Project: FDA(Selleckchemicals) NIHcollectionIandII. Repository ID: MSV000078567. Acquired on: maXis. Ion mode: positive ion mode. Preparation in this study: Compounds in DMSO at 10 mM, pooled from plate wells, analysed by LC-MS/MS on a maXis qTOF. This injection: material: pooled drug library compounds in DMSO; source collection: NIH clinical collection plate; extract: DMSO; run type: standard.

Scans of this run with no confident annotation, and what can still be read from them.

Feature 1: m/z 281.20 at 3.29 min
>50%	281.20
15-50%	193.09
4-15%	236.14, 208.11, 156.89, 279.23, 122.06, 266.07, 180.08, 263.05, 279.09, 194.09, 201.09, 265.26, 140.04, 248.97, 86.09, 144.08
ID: [M+H]+ of C19H24N2; a weak lead is imipramine, CN(C)CCCN1c2ccccc2CCc2ccccc21 or something close to it.

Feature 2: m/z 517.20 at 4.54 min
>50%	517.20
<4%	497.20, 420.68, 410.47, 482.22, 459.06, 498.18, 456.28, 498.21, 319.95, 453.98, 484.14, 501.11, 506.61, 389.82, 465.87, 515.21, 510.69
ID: Ion formula probably C26H32F2NaO7+.

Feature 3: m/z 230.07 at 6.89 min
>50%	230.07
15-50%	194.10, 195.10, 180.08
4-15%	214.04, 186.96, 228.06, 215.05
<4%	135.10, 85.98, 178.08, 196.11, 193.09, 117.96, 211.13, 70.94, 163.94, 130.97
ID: Ion formula probably C14H13ClN+. (p = 0.61).
Candidates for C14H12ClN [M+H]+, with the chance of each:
  0.20 2-chloro-6,11-dihydro-5H-benzo[b][1]benzazepine, Clc1ccc2c(c1)Nc1ccccc1CC2
  0.80 none of these

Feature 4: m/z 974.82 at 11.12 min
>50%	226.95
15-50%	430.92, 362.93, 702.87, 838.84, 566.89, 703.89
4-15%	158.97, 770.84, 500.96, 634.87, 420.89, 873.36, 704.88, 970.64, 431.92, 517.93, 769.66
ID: Ion formula probably C63H108NO6+.

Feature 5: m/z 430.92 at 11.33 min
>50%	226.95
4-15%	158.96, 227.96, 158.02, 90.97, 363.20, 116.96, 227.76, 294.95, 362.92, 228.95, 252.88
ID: Reads as inorganic or metal-containing ion. (p = 0.80)

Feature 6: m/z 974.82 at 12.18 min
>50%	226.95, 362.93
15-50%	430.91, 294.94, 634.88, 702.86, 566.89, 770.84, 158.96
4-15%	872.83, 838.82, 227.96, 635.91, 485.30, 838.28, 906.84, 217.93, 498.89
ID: Probably not a sample metabolite as such: salt cluster ion, C14H14O28Na15+. (p = 0.65)
